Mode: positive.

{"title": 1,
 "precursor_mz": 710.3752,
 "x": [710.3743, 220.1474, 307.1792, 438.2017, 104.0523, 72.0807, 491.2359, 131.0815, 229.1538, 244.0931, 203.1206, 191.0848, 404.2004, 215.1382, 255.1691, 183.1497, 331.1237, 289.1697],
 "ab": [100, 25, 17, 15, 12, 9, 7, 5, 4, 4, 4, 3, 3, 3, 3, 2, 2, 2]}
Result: Ion formula probably C29H56N7O11S+. This scan alone may not settle the call. Estimated probability 0.73. It comes off at 265 s.
Peak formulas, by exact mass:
- m/z 72.0807 C4H10N+
- m/z 104.0523 C4H10NS+
- m/z 131.0815 C5H11N2O2+
- m/z 203.1206 C9H19N2OS+
- m/z 215.1382 C10H19N2O3+
- m/z 220.1474 C9H22N3OS+
- m/z 229.1538 C11H21N2O3+
- m/z 255.1691 C13H23N2O3+
- m/z 438.2017 C16H32N5O7S+
- m/z 710.3743 C29H56N7O11S+ precursor

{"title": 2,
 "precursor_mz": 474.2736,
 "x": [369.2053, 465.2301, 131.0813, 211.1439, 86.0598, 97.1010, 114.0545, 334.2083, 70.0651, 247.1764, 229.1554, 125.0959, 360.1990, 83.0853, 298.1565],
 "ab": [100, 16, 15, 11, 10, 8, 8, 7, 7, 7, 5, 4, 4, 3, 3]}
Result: Small ions: 97.1010 C7H13+, 86.0598 C4H8NO+, 70.0651 C4H8N+. It comes off at 217 s.

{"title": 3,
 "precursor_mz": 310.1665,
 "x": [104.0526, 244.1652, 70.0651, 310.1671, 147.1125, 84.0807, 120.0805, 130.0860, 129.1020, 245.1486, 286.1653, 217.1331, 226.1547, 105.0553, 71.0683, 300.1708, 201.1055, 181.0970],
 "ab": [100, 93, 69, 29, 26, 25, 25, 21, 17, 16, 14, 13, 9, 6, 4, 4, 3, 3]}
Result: Small ions: 84.0807 C5H10N+, 70.0651 C4H8N+. It comes off at 225 s.

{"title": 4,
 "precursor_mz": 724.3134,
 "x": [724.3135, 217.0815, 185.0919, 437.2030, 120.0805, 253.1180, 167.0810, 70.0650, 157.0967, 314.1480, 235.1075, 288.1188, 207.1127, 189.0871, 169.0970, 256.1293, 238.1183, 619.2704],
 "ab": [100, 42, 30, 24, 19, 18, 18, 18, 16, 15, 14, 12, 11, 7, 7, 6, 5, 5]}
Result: C31H46N7O13+; most likely C31H45N7O13 as [M+H]+. No structure assigned. Estimated probability 0.89. It comes off at 223 s.
Peak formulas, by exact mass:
- m/z 70.0650 C4H8N+
- m/z 120.0805 C8H10N+
- m/z 157.0967 C7H13N2O2+
- m/z 167.0810 C8H11N2O2+
- m/z 169.0970 C8H13N2O2+
- m/z 185.0919 C8H13N2O3+
- m/z 207.1127 C11H15N2O2+
- m/z 235.1075 C12H15N2O3+
- m/z 238.1183 C11H16N3O3+
- m/z 619.2704 C28H39N6O10+ (C3H7NO3 lost)
- m/z 724.3135 C31H46N7O13+ precursor

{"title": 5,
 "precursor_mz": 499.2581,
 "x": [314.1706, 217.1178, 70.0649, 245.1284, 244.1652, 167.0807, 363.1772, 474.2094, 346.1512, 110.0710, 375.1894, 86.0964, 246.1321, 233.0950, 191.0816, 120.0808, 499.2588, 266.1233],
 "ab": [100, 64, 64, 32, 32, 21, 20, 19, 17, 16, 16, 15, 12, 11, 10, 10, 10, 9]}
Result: Small ions: 120.0808 C8H10N+, 86.0964 C5H12N+, 70.0649 C4H8N+. It comes off at 249 s.

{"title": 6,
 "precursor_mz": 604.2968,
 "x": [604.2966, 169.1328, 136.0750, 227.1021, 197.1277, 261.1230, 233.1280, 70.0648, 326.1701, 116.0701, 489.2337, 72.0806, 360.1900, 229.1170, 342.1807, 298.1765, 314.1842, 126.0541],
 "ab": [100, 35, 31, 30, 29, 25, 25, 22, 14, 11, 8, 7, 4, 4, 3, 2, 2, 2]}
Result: [M+H]+ of C29H41N5O9; probably beta-casochemotide-1, CC(C)C(NC(=O)C1CCCN1C(=O)C(N)Cc1ccc(O)cc1)C(=O)NC(CCC(=O)O)C(=O)N1CCCC1C(=O)O or a near isomer. Likely class: Polypeptides. Estimated probability 0.77. It comes off at 237 s.
Peak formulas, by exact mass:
- m/z 70.0648 C4H8N+
- m/z 72.0806 C4H10N+
- m/z 116.0701 C5H10NO2+
- m/z 126.0541 C6H8NO2+
- m/z 136.0750 C8H10NO+
- m/z 169.1328 C9H17N2O+
- m/z 197.1277 C10H17N2O2+
- m/z 227.1021 C10H15N2O4+
- m/z 229.1170 C10H17N2O4+
- m/z 233.1280 C13H17N2O2+
- m/z 261.1230 C14H17N2O3+
- m/z 326.1701 C15H24N3O5+
- m/z 342.1807 C19H24N3O3+
- m/z 489.2337 C24H33N4O7+ (C5H9NO2 lost)
- m/z 604.2966 C29H42N5O9+ precursor
Candidates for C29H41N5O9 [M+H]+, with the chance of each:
- 0.77 beta-casochemotide-1, CC(C)C(NC(=O)C1CCCN1C(=O)C(N)Cc1ccc(O)cc1)C(=O)NC(CCC(=O)O)C(=O)N1CCCC1C(=O)O
- 0.23 other

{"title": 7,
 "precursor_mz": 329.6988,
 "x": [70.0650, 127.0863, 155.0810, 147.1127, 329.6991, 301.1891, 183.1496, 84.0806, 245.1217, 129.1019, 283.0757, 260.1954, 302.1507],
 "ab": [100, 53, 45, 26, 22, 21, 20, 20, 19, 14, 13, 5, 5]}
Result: Small ions: 84.0806 C5H10N+, 70.0650 C4H8N+. It comes off at 257 s.

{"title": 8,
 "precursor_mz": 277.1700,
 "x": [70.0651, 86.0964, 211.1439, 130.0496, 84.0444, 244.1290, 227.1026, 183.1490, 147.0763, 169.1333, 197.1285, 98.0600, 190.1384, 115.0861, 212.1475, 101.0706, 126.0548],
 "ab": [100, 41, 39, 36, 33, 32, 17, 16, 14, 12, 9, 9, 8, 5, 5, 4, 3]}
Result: Small ions: 115.0861 C5H11N2O+, 86.0964 C5H12N+, 84.0444 C4H6NO+, 70.0651 C4H8N+. It comes off at 229 s.

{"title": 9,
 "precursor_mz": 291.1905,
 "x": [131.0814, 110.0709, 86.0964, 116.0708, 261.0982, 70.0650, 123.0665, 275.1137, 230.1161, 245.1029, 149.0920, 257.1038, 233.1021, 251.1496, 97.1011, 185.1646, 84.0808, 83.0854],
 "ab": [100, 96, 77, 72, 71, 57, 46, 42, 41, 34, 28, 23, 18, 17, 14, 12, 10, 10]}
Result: C13H27N2O5+; most likely C13H26N2O5 as [M+H]+. No structure assigned. Likely class: Carboxylic acids and derivatives. This scan alone may not settle the call. Estimated probability 0.83. It comes off at 224 s.
Peak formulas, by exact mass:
- m/z 70.0650 C4H8N+
- m/z 83.0854 C6H11+
- m/z 84.0808 C5H10N+
- m/z 86.0964 C5H12N+
- m/z 97.1011 C7H13+ (C6H14N2O5 lost)
- m/z 116.0708 C5H10NO2+ (C8H17NO3 lost)
- m/z 123.0665 C4H11O4+ (C9H16N2O lost)
- m/z 131.0814 C5H11N2O2+ (C8H16O3 lost)
- m/z 149.0920 C5H13N2O3+ (C8H14O2 lost)
- m/z 185.1646 C10H21N2O+ (C3H6O4 lost)

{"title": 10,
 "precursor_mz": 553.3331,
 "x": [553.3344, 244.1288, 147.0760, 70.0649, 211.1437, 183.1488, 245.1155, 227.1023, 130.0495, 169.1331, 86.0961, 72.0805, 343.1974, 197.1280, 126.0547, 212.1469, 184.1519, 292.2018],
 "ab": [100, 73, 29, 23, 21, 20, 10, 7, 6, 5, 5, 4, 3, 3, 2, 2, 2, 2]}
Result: Tentatively CC(C)CC(N)C(=O)N1CCCC1C(=O)NC(C(=O)N1CCCC1C(=O)NC(CCC(N)=O)C(=O)O)C(C)C or a related isomer (C26H44N6O7, [M+H]+). Estimated probability 0.54. It comes off at 225 s.
Peak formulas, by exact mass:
- m/z 70.0649 C4H8N+
- m/z 72.0805 C4H10N+
- m/z 86.0961 C5H12N+
- m/z 130.0495 C5H8NO3+
- m/z 147.0760 C5H11N2O3+
- m/z 169.1331 C9H17N2O+
- m/z 211.1437 C11H19N2O2+
- m/z 244.1288 C10H18N3O4+
- m/z 553.3344 C26H45N6O7+ precursor
Candidates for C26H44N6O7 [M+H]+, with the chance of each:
- 0.54 CC(C)CC(N)C(=O)N1CCCC1C(=O)NC(C(=O)N1CCCC1C(=O)NC(CCC(N)=O)C(=O)O)C(C)C
- 0.46 other

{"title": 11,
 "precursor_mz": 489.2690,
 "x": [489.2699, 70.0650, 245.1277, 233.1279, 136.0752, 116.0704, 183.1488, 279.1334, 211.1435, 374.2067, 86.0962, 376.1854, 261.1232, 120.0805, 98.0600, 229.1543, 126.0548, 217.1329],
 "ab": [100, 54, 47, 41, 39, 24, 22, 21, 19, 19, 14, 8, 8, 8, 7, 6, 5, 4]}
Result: Tentatively CC(C)CC(N)C(=O)N1CCCC1C(=O)NC(Cc1ccc(O)cc1)C(=O)N1CCCC1C(=O)O or a related isomer (C25H36N4O6, [M+H]+). Likely class: Polypeptides. Estimated probability 0.52. It comes off at 263 s.
Peak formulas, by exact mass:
- m/z 70.0650 C4H8N+
- m/z 86.0962 C5H12N+
- m/z 98.0600 C5H8NO+
- m/z 116.0704 C5H10NO2+
- m/z 120.0805 C8H10N+
- m/z 126.0548 C6H8NO2+
- m/z 136.0752 C8H10NO+
- m/z 211.1435 C11H19N2O2+
- m/z 217.1329 C13H17N2O+
- m/z 229.1543 C11H21N2O3+
- m/z 233.1279 C13H17N2O2+
- m/z 245.1277 C14H17N2O2+
- m/z 261.1232 C14H17N2O3+
- m/z 279.1334 C14H19N2O4+
- m/z 374.2067 C20H28N3O4+ (C5H9NO2 lost)
- m/z 376.1854 C19H26N3O5+ (C6H11NO lost)
- m/z 489.2699 C25H37N4O6+ precursor
Candidates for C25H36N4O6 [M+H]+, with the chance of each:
- 0.11 CC(C)CC(N)C(=O)N1CCCC1C(=O)NC(Cc1ccc(O)cc1)C(=O)N1CCCC1C(=O)O
- 0.89 other

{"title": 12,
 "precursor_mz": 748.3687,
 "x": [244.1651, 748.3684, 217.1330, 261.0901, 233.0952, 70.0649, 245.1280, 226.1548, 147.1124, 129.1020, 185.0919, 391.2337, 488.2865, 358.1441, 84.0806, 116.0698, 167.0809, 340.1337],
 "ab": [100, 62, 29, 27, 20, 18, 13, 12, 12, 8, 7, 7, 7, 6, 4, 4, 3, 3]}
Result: [M+H]+ of C35H53N7O9S; probably CSCCC(NC(=O)C(N)CCC(=O)O)C(=O)N1CCCC1C(=O)NC(Cc1ccccc1)C(=O)N1CCCC1C(=O)NC(CCCCN)C(=O)O or a near isomer. Likely class: Polypeptides. Estimated probability 0.76. It comes off at 252 s.
Peak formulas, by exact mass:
- m/z 70.0649 C4H8N+
- m/z 129.1020 C6H13N2O+
- m/z 147.1124 C6H15N2O2+
- m/z 185.0919 C8H13N2O3+
- m/z 217.1330 C13H17N2O+
- m/z 226.1548 C11H20N3O2+
- m/z 244.1651 C11H22N3O3+
- m/z 245.1280 C14H17N2O2+
- m/z 748.3684 C35H54N7O9S+ precursor
Candidates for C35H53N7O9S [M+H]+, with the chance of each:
- 0.76 CSCCC(NC(=O)C(N)CCC(=O)O)C(=O)N1CCCC1C(=O)NC(Cc1ccccc1)C(=O)N1CCCC1C(=O)NC(CCCCN)C(=O)O
- 0.24 other

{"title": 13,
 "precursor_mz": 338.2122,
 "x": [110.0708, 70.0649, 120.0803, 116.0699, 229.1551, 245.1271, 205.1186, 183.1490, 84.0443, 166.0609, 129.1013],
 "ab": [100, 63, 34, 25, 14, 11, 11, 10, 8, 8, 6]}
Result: Small ions: 116.0699 C5H10NO2+, 70.0649 C4H8N+. It comes off at 251 s.

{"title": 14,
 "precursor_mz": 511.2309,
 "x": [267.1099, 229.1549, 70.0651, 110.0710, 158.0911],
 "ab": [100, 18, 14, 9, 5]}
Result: Ion formula C28H32N4NaO4+; adduct and structure open. This scan alone may not settle the call. Estimated probability 0.94. It comes off at 237 s.
Peak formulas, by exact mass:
- m/z 70.0651 C4H8N+
- m/z 110.0710 C5H8N3+

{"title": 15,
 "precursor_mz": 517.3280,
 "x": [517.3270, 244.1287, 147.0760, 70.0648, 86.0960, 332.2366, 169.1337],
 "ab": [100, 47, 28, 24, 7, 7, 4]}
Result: Formula candidates: C26H49N2O6S+ 0.14. Small ions: 86.0960 C5H12N+, 70.0648 C4H8N+. It comes off at 238 s.

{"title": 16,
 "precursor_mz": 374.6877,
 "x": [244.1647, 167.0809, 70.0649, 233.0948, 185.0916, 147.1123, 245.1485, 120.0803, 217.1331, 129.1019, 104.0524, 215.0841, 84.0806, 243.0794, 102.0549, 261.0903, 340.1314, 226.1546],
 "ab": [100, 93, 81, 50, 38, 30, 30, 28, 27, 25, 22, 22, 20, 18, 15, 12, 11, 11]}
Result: Small ions: 102.0549 C4H8NO2+, 84.0806 C5H10N+, 70.0649 C4H8N+. It comes off at 249 s.

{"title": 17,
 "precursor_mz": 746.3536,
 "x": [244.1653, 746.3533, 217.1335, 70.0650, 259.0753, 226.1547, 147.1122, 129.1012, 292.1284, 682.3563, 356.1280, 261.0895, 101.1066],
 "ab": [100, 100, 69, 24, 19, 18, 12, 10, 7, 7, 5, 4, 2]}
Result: C35H52N7O9S+; most likely C35H51N7O9S as [M+H]+. No structure assigned. Likely class: Polypeptides. Estimated probability 0.86. It comes off at 242 s.
Peak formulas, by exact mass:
- m/z 70.0650 C4H8N+
- m/z 129.1012 C6H13N2O+
- m/z 147.1122 C6H15N2O2+
- m/z 217.1335 C13H17N2O+
- m/z 226.1547 C11H20N3O2+
- m/z 244.1653 C11H22N3O3+
- m/z 746.3533 C35H52N7O9S+ precursor
Candidates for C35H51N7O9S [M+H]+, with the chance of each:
- 0.20 CS(=O)CCC(NC(=O)C1CCC(=O)N1)C(=O)N1CCCC1C(=O)NC(Cc1ccccc1)C(=O)N1CCCC1C(=O)NC(CCCCN)C(=O)O (in silico)
- 0.80 other

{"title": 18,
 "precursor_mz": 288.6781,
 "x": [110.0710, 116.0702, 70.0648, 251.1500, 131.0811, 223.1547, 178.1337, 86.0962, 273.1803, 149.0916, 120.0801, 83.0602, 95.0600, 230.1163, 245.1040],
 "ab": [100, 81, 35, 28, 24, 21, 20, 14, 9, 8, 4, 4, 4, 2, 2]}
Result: Small ions: 86.0962 C5H12N+, 70.0648 C4H8N+. It comes off at 255 s.

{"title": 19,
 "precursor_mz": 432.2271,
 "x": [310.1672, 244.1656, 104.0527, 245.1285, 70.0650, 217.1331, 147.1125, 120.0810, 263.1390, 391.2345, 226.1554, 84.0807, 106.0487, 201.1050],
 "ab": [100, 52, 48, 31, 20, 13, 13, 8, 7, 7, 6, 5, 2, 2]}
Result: Small ions: 120.0810 C8H10N+, 70.0650 C4H8N+. It comes off at 232 s.

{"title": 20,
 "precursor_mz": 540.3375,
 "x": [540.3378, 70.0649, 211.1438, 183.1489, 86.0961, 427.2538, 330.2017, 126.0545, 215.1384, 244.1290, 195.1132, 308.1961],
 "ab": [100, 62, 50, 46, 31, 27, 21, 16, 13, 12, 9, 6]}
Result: Tentatively CCC(C)C(N)C(=O)N1CCCC1C(=O)N1CCCC1C(=O)NC(CC(C)C)C(=O)NC(C(=O)O)C(C)O or a related isomer (C26H45N5O7, [M+H]+). Likely class: Polypeptides. Estimated probability 0.52. It comes off at 259 s.
Peak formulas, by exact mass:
- m/z 70.0649 C4H8N+
- m/z 86.0961 C5H12N+
- m/z 126.0545 C6H8NO2+
- m/z 195.1132 C10H15N2O2+
- m/z 211.1438 C11H19N2O2+
- m/z 215.1384 C10H19N2O3+
- m/z 244.1290 C10H18N3O4+
- m/z 308.1961 C16H26N3O3+
- m/z 330.2017 C15H28N3O5+
- m/z 540.3378 C26H46N5O7+ precursor
Candidates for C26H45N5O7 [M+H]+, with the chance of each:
- 0.28 CCC(C)C(N)C(=O)N1CCCC1C(=O)N1CCCC1C(=O)NC(CC(C)C)C(=O)NC(C(=O)O)C(C)O
- 0.03 CCC(C)C(N)C(=O)N1CCCC1C(=O)N1CCCC1C(=O)NC(C(=O)NC(C(=O)O)C(C)O)C(C)CC (in silico)
- 0.03 CC(C)CC(N)C(=O)N1CCCC1C(=O)N1CCCC1C(=O)NC(CC(C)C)C(=O)NC(C(=O)O)C(C)O (in silico)
- 0.66 other

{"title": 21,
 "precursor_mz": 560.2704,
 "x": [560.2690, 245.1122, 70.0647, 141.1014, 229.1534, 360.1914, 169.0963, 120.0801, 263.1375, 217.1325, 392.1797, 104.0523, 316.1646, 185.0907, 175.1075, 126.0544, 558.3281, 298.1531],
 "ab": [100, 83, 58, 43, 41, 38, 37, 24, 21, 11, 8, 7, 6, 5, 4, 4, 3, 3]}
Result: [M+H]+ of C27H37N5O8; probably CC(N)C(=O)N1CCCC1C(=O)NC(Cc1ccccc1)C(=O)N1CCCC1C(=O)NC(CCC(=O)O)C(=O)O or a near isomer. Estimated probability 0.74. It comes off at 244 s.
Peak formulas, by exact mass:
- m/z 70.0647 C4H8N+
- m/z 120.0801 C8H10N+
- m/z 126.0544 C6H8NO2+
- m/z 141.1014 C7H13N2O+
- m/z 169.0963 C8H13N2O2+
- m/z 175.1075 C7H15N2O3+
- m/z 185.0907 C8H13N2O3+
- m/z 217.1325 C13H17N2O+
- m/z 229.1534 C11H21N2O3+
- m/z 245.1122 C10H17N2O5+
- m/z 263.1375 C14H19N2O3+
- m/z 316.1646 C17H22N3O3+
- m/z 560.2690 C27H38N5O8+ precursor
Candidates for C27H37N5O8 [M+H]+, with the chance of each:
- 0.74 CC(N)C(=O)N1CCCC1C(=O)NC(Cc1ccccc1)C(=O)N1CCCC1C(=O)NC(CCC(=O)O)C(=O)O
- 0.26 other

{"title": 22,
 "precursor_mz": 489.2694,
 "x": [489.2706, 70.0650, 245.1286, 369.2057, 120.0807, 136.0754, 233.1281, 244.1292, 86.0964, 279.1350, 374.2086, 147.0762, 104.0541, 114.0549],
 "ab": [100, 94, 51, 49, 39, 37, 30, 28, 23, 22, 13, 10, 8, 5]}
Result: Tentatively CC(C)CC(N)C(=O)N1CCCC1C(=O)NC(Cc1ccc(O)cc1)C(=O)N1CCCC1C(=O)O or a related isomer (C25H36N4O6, [M+H]+). Estimated probability 0.50. It comes off at 218 s.
Peak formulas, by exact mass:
- m/z 70.0650 C4H8N+
- m/z 86.0964 C5H12N+
- m/z 114.0549 C5H8NO2+
- m/z 120.0807 C8H10N+
- m/z 136.0754 C8H10NO+
- m/z 147.0762 C5H11N2O3+
- m/z 233.1281 C13H17N2O2+
- m/z 244.1292 C10H18N3O4+
- m/z 245.1286 C14H17N2O2+
- m/z 374.2086 C20H28N3O4+ (C5H9NO2 lost)
- m/z 489.2706 C25H37N4O6+ precursor
Candidates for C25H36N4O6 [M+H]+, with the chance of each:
- 0.37 CC(C)CC(N)C(=O)N1CCCC1C(=O)NC(Cc1ccc(O)cc1)C(=O)N1CCCC1C(=O)O
- 0.05 CCC(C)C(N)C(=O)N1CCCC1C(=O)NC(Cc1ccc(O)cc1)C(=O)N1CCCC1C(=O)O (in silico)
- 0.58 other

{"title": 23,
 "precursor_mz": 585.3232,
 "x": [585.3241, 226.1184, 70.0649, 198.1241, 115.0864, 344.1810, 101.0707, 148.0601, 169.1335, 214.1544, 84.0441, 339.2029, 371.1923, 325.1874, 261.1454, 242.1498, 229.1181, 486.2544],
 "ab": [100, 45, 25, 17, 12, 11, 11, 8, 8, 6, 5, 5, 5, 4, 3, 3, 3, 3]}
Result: Tentatively CC(C)CC(NC(=O)C(CCC(N)=O)NC(=O)C1CCCN1C(=O)C(N)C(C)C)C(=O)NC(CCC(=O)O)C(=O)O or a related isomer (C26H44N6O9, [M+H]+). Likely class: Polypeptides. Estimated probability 0.52. It comes off at 223 s.
Peak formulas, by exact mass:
- m/z 70.0649 C4H8N+
- m/z 84.0441 C4H6NO+
- m/z 101.0707 C4H9N2O+
- m/z 115.0864 C5H11N2O+
- m/z 169.1335 C9H17N2O+
- m/z 198.1241 C9H16N3O2+
- m/z 214.1544 C10H20N3O2+
- m/z 226.1184 C10H16N3O3+
- m/z 242.1498 C11H20N3O3+
- m/z 344.1810 C15H26N3O6+
- m/z 371.1923 C16H27N4O6+
- m/z 486.2544 C21H36N5O8+ (C5H9NO lost)
- m/z 585.3241 C26H45N6O9+ precursor
Candidates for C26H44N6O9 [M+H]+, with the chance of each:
- 0.13 CC(C)CC(NC(=O)C(CCC(N)=O)NC(=O)C1CCCN1C(=O)C(N)C(C)C)C(=O)NC(CCC(=O)O)C(=O)O
- 0.87 other

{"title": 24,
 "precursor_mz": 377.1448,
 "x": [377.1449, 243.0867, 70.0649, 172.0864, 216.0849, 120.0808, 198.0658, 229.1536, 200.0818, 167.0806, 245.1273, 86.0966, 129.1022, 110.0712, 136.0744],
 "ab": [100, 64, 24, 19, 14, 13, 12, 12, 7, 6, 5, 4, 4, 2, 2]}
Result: [M+H]+ of C17H20N4O6, probably Riboflavin, Cc1cc2nc3c(=O)[nH]c(=O)nc-3n(CC(O)C(O)C(O)CO)c2cc1C. Likely class: Pteridines and derivatives. Estimated probability 0.81. It comes off at 243 s.
Peak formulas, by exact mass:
- m/z 70.0649 C4H8N+
- m/z 86.0966 C5H12N+
- m/z 120.0808 C8H10N+
- m/z 129.1022 C6H13N2O+
- m/z 167.0806 C8H11N2O2+
- m/z 172.0864 C10H10N3+
- m/z 198.0658 C11H8N3O+ (C6H13NO5 lost)
- m/z 200.0818 C11H10N3O+ (C6H11NO5 lost)
- m/z 216.0849 C9H14NO5+ (C8H7N3O lost)
- m/z 245.1273 C14H17N2O2+ (C3H4N2O4 lost)
- m/z 377.1449 C17H21N4O6+ precursor
Candidates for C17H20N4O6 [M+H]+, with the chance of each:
- 0.81 Riboflavin, Cc1cc2nc3c(=O)[nH]c(=O)nc-3n(CC(O)C(O)C(O)CO)c2cc1C
- 0.03 Cc1cc2nc3[nH]c(=O)n(CC(O)C(O)C(O)CO)c(=O)c3nc2cc1C
- 0.03 Cc1cccc2c1nc1c(=O)n(C)c(=O)nc-1n2CC(O)C(O)C(O)CO
- 0.13 other

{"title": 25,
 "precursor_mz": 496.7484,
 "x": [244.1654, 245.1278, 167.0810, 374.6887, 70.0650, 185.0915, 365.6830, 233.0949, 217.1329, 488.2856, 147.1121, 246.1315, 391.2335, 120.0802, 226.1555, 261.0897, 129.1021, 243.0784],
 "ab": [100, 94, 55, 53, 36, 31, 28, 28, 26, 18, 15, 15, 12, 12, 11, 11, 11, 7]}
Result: Small ions: 70.0650 C4H8N+. It comes off at 252 s.

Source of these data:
Source: Burkholderia multivorans
Mass spectrometer: impact II
Time: 48 h
Medium: LB
Strain: CF2
Extract: solid-phase extraction
Study: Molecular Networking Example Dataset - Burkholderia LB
Tags: Burkholderia, ornibactin
